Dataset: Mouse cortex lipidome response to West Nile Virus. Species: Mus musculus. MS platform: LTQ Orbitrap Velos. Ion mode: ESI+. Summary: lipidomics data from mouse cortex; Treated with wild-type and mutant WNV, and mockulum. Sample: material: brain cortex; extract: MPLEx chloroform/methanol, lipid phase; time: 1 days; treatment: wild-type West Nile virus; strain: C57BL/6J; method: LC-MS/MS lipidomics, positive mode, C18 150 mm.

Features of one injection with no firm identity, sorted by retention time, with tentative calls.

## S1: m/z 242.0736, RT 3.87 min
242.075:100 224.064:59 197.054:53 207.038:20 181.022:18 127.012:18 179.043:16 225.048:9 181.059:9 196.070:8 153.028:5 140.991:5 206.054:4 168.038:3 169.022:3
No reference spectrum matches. Formula candidates: C7H13N3NaO5+ (score 0.49, explains 88%). Mass differences fit NH3 to 225.048, H2O to 224.064, H2O + NH3 to 207.038, CH3NO to 197.054.

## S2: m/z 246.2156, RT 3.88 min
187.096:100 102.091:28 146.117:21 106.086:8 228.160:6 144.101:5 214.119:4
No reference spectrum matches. No formula scored well. By mass alone: 106.086 C4H12NO2+, 102.091 C5H12NO+.

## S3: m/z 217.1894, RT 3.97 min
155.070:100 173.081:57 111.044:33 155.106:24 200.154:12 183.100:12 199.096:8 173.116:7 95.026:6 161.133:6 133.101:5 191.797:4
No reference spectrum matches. No formula scored well.

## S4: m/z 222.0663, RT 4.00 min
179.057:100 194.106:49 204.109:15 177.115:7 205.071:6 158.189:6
Composition C12H13ClNO+; not identified further. A better scan would help confirm this. Some main peaks are unassigned, so the spectrum may be mixed.

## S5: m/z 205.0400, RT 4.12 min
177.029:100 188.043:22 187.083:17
Composition C12H10ClO+; not identified further. A better scan would help confirm this. Some main peaks are unassigned, so the spectrum may be mixed.

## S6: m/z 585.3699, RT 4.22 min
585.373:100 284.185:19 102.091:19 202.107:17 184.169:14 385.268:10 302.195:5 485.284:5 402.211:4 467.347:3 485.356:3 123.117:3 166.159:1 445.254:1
Likely formula C30H52N2O9 ([M+H]+, ion C30H53N2O9+). (p = 0.71)

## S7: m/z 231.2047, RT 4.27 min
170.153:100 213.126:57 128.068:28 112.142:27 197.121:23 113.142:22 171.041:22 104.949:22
Composition C12H27N2O2+; not identified further. A better scan would help confirm this.

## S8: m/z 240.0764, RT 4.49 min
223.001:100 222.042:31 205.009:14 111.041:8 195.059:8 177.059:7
Composition C12H15ClNO2+; not identified further. A better scan would help confirm this. Some main peaks are unassigned, so the spectrum may be mixed.

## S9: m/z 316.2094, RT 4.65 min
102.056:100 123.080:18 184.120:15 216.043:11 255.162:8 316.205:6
Ion formula probably C16H30NO5+. A better scan would help confirm this.

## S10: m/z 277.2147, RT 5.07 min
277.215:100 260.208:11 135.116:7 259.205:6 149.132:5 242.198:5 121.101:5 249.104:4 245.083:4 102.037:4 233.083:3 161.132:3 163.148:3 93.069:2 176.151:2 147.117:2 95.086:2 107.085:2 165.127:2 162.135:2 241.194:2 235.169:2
Composition C18H29O2+; not identified further. (p = 1.00)

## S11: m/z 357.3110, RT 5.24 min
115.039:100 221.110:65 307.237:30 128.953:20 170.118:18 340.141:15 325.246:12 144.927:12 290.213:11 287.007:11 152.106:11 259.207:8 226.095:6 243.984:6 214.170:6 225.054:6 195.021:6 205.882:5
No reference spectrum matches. No formula scored well. By mass alone: 170.118 C9H16NO2+, 115.039 C5H7O3+.

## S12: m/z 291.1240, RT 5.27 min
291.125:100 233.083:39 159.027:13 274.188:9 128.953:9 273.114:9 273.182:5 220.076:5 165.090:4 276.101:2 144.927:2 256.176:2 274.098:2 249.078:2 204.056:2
Ion formula probably C16H20ClN2O+. Another ion of the same compound would help confirm this. (p = 0.63)

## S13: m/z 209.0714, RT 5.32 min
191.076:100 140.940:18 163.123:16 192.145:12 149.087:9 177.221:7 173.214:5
Composition C12H14ClO+; not identified further. A better scan would help confirm this. Some main peaks are unassigned, so the spectrum may be mixed.

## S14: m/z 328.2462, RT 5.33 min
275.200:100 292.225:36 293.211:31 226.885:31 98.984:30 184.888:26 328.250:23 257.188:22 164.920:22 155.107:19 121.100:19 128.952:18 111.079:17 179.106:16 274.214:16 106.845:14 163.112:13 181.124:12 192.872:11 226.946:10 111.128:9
Ion formula probably C18H34NO4+. (p = 0.85)

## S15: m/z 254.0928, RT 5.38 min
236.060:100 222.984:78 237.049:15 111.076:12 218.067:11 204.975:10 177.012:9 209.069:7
Composition C13H17ClNO2+; not identified further. A better scan would help confirm this. Some main peaks are unassigned, so the spectrum may be mixed.
